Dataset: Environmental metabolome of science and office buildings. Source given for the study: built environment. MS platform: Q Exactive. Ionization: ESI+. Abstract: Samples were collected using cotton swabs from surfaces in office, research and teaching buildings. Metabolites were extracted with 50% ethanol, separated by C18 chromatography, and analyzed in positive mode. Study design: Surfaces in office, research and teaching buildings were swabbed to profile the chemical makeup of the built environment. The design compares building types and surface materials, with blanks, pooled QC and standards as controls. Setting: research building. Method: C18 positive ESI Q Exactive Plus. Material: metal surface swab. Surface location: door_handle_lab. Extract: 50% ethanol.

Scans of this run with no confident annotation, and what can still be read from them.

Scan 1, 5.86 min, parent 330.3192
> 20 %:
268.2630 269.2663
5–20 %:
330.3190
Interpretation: Tentatively N,N-dimethyl-3-(tetradecanoylamino)propan-1-amine oxide, CCCCCCCCCCCCCC(=O)NCCC[N+](C)(C)[O-] or a related isomer (C19H40N2O2, [M+H]+). What was isolated is the M+1 isotope of that ion. Estimated probability 0.62.

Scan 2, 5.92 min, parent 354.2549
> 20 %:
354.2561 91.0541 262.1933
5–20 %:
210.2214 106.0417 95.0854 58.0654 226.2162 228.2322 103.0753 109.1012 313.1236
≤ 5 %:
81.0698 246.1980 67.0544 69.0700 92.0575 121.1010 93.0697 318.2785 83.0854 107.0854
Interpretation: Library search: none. Formula: undetermined. By mass alone: 109.1012 C8H13+, 103.0753 C5H11O2+, 95.0854 C7H11+, 91.0541 C7H7+, 81.0698 C6H9+, 69.0700 C5H9+, 67.0544 C5H7+, 58.0654 C3H8N+. Commonly read as 91.0541 (benzyl or tropylium), though other structures fit.

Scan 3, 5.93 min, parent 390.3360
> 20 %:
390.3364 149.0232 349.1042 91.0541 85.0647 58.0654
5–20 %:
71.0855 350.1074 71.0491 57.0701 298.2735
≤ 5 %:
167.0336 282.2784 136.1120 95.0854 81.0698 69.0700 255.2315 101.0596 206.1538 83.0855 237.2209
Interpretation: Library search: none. Formula: undetermined. By mass alone: 136.1120 C9H14N+, 101.0596 C5H9O2+, 95.0854 C7H11+, 91.0541 C7H7+, 85.0647 C5H9O+, 81.0698 C6H9+, 71.0855 C5H11+, 71.0491 C4H7O+, 69.0700 C5H9+, 58.0654 C3H8N+, 57.0701 C4H9+. Commonly read as 91.0541 (benzyl or tropylium), though other structures fit.

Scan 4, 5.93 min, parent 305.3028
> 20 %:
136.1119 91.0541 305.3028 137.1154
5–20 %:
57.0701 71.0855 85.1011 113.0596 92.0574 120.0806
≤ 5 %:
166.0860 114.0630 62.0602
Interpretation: Likely formula C21H38N ([M]+, ion C21H38N+). What was isolated is the M+1 isotope of that ion. Estimated probability 0.84.

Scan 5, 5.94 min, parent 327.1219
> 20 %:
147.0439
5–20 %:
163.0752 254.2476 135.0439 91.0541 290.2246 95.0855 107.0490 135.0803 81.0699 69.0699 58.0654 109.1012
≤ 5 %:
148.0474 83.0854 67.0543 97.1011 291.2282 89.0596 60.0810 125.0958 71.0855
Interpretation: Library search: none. Formula candidates: C19H19O5+ (75% of fragment height); C11H23N2O7S+ (85% of fragment height). Under C19H19O5+: fragments: 163.0752 C10H11O2+, 147.0439 C9H7O2+, 135.0803 C9H11O+, 135.0439 C8H7O2+, 109.1012 C8H13+, 107.0490 C7H7O+, 95.0855 C7H11+, 91.0541 C7H7+, 83.0854 C6H11+, 81.0699 C6H9+, 69.0699 C5H9+.

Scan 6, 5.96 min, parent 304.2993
> 20 %:
136.1119 [C9H14N+] 304.2995 [precursor] 91.0541 [C7H7+] 113.0596
5–20 %:
57.0701 [C4H9+] 71.0855 [C5H11+] 62.0602 85.1011 [C6H13+]
≤ 5 %:
137.1155 212.2372 92.0574 134.0963 69.0699
Interpretation: Likely formula C21H38N ([M]+, ion C21H38N+). Class: Benzene and substituted derivatives. Estimated probability 0.85.
Chance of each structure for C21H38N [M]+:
0.30 Benzododecinium, CCCCCCCCCCCC[N+](C)(C)Cc1ccccc1
0.05 benzyl-dodecan-2-yl-dimethylazanium, CCCCCCCCCCC(C)[N+](C)(C)Cc1ccccc1
0.65 none of these

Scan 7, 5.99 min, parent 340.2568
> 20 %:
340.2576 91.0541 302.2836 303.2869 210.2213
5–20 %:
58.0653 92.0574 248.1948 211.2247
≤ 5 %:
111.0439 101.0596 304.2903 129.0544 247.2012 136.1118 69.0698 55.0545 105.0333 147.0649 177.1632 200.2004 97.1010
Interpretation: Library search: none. Formula: undetermined. By mass alone: 129.0544 C6H9O3+, 111.0439 C6H7O2+, 101.0596 C5H9O2+, 91.0541 C7H7+, 58.0653 C3H8N+. Commonly read as 91.0541 (benzyl or tropylium), though other structures fit.

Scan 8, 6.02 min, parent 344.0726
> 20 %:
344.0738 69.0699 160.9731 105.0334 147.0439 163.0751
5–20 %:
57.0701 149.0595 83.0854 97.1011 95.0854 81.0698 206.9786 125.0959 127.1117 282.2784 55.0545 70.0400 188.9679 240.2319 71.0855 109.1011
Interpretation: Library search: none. Formula: undetermined. By mass alone: 127.1117 C8H15O+, 125.0959 C8H13O+, 109.1011 C8H13+, 97.1011 C7H13+, 95.0854 C7H11+, 83.0854 C6H11+, 81.0698 C6H9+, 71.0855 C5H11+, 70.0400 C2H4N3+, 69.0699 C5H9+, 57.0701 C4H9+, 55.0545 C4H7+.

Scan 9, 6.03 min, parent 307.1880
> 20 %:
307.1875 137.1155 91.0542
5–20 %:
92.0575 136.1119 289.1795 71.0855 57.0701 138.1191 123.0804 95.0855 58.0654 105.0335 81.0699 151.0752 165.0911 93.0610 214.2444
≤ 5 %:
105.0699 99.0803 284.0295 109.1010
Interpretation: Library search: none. Formula: undetermined. By mass alone: 136.1119 C9H14N+, 123.0804 C8H11O+, 109.1010 C8H13+, 105.0699 C8H9+, 99.0803 C6H11O+, 95.0855 C7H11+, 91.0542 C7H7+, 81.0699 C6H9+, 71.0855 C5H11+, 58.0654 C3H8N+, 57.0701 C4H9+. Commonly read as 91.0542 (benzyl or tropylium), though other structures fit.

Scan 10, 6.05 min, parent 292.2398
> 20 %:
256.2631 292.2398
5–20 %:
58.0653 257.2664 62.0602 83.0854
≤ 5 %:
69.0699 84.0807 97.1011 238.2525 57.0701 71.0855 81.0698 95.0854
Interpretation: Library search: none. Formula candidates: C16H35ClNO+ (92% of fragment height). Losses from the precursor: HCl to 256.2631. By mass alone: 83.0854 C6H11+, 62.0602 C2H8NO+, 58.0653 C3H8N+.

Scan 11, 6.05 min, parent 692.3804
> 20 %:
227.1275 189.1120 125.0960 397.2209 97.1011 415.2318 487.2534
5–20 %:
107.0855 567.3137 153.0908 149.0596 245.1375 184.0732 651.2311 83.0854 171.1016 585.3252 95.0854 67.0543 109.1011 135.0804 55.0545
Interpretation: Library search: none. Formula: undetermined. By mass alone: 171.1016 C9H15O3+, 135.0804 C9H11O+, 125.0960 C8H13O+, 109.1011 C8H13+, 107.0855 C8H11+, 97.1011 C7H13+, 95.0854 C7H11+, 83.0854 C6H11+, 67.0543 C5H7+, 55.0545 C4H7+.

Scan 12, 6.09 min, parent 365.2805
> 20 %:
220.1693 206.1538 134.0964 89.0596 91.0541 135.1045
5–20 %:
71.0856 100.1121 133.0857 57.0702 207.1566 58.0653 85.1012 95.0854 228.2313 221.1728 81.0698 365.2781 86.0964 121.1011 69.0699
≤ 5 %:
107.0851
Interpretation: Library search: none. Formula: undetermined. By mass alone: 134.0964 C9H12N+, 133.0857 C6H13O3+, 121.1011 C9H13+, 100.1121 C6H14N+, 95.0854 C7H11+, 91.0541 C7H7+, 89.0596 C4H9O2+, 86.0964 C5H12N+, 85.1012 C6H13+, 81.0698 C6H9+, 71.0856 C5H11+, 69.0699 C5H9+, 58.0653 C3H8N+, 57.0702 C4H9+. Commonly read as 91.0541 (benzyl or tropylium), 89.0596 (polyethylene glycol unit), though other structures fit.

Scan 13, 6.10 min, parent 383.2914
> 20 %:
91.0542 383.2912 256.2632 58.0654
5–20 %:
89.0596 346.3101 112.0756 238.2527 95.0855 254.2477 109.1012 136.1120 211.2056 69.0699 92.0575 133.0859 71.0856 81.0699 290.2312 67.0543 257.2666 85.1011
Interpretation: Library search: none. Formula: undetermined. By mass alone: 136.1120 C9H14N+, 133.0859 C6H13O3+, 112.0756 C6H10NO+, 109.1012 C8H13+, 95.0855 C7H11+, 91.0542 C7H7+, 89.0596 C4H9O2+, 85.1011 C6H13+, 81.0699 C6H9+, 71.0856 C5H11+, 69.0699 C5H9+, 67.0543 C5H7+, 58.0654 C3H8N+. Commonly read as 91.0542 (benzyl or tropylium), 89.0596 (polyethylene glycol unit), though other structures fit.

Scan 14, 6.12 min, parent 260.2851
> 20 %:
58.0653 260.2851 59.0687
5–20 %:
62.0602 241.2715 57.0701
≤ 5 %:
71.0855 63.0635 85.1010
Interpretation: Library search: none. Formula: undetermined. By mass alone: 58.0653 C3H8N+, 57.0701 C4H9+.

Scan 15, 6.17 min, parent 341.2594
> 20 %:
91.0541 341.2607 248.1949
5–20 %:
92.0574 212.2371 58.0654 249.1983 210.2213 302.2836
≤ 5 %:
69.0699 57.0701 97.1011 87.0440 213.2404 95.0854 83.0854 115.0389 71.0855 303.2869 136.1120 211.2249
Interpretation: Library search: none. Formula: undetermined. By mass alone: 91.0541 C7H7+, 58.0654 C3H8N+. Commonly read as 91.0541 (benzyl or tropylium), though other structures fit.

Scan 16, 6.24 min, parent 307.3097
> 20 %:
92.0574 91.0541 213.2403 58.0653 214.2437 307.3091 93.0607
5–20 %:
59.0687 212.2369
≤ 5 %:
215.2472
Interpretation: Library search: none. Formula: undetermined. By mass alone: 91.0541 C7H7+, 58.0653 C3H8N+. Commonly read as 91.0541 (benzyl or tropylium), though other structures fit.

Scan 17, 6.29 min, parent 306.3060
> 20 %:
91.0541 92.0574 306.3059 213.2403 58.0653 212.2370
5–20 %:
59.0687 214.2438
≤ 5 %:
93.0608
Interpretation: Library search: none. Formula: undetermined. By mass alone: 91.0541 C7H7+, 58.0653 C3H8N+. Commonly read as 91.0541 (benzyl or tropylium), though other structures fit.

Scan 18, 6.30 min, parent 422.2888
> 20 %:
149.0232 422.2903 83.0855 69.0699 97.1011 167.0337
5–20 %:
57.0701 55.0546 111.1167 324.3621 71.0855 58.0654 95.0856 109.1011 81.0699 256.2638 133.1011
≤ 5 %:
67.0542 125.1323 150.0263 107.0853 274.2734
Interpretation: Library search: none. Formula candidates: C24H40NO5+ (93% of fragment height). Under C24H40NO5+: peaks explained: 274.2734 C16H36NO2+, 256.2638 C16H34NO+, 167.0337 C8H7O4+, 149.0232 C8H5O3+, 133.1011 C10H13+, 125.1323 C9H17+, 111.1167 C8H15+, 109.1011 C8H13+, 107.0853 C8H11+, 97.1011 C7H13+, 95.0856 C7H11+, 83.0855 C6H11+, 81.0699 C6H9+, 71.0855 C5H11+, 69.0699 C5H9+, 67.0542 C5H7+, 57.0701 C4H9+, 55.0546 C4H7+.

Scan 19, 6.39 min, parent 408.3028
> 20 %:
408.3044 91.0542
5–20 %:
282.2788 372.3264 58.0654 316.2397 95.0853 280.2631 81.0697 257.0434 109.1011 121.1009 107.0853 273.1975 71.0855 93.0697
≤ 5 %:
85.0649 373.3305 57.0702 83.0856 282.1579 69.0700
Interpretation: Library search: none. Formula: undetermined. Losses from the precursor: HCl to 372.3264. By mass alone: 121.1009 C9H13+, 109.1011 C8H13+, 107.0853 C8H11+, 95.0853 C7H11+, 93.0697 C7H9+, 91.0542 C7H7+, 85.0649 C5H9O+, 83.0856 C6H11+, 81.0697 C6H9+, 71.0855 C5H11+, 69.0700 C5H9+, 58.0654 C3H8N+, 57.0702 C4H9+. Commonly read as 91.0542 (benzyl or tropylium), though other structures fit.

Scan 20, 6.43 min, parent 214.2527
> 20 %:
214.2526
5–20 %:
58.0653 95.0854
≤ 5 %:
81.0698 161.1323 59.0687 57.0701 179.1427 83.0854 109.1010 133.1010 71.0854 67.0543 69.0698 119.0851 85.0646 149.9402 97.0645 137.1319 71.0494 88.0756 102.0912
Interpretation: Likely formula C14H31N ([M+H]+, ion C14H32N+).

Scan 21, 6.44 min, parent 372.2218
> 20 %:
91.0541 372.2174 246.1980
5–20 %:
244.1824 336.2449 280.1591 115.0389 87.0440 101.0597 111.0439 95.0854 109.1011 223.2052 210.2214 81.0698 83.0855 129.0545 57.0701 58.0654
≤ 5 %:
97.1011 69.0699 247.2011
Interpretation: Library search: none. Formula: undetermined. Losses from the precursor: HCl to 336.2449. By mass alone: 129.0545 C6H9O3+, 115.0389 C5H7O3+, 111.0439 C6H7O2+, 109.1011 C8H13+, 101.0597 C5H9O2+, 95.0854 C7H11+, 91.0541 C7H7+, 87.0440 C4H7O2+, 83.0855 C6H11+, 81.0698 C6H9+, 58.0654 C3H8N+, 57.0701 C4H9+. Commonly read as 91.0541 (benzyl or tropylium), though other structures fit.

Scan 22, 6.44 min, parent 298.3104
> 20 %:
298.3096 [precursor] 102.0912 [C5H12NO+]
5–20 %:
258.2788 [C16H36NO+] 57.0701 [C4H9+]
≤ 5 %:
71.0855 [C5H11+] 95.0854 [C7H11+] 58.0653 [C3H8N+] 81.0698 [C6H9+] 83.0854 [C6H11+] 67.0542 [C5H7+] 109.1009 [C8H13+] 85.1011 [C6H13+] 256.2628 [C16H34NO+] 69.0698 [C5H9+] 97.1010 [C7H13+] 113.0597 99.0438 101.0595 85.0646 71.0491 121.1011 107.0853
Interpretation: Best ion formula, uncertain: C19H40NO+. Estimated probability 0.90.
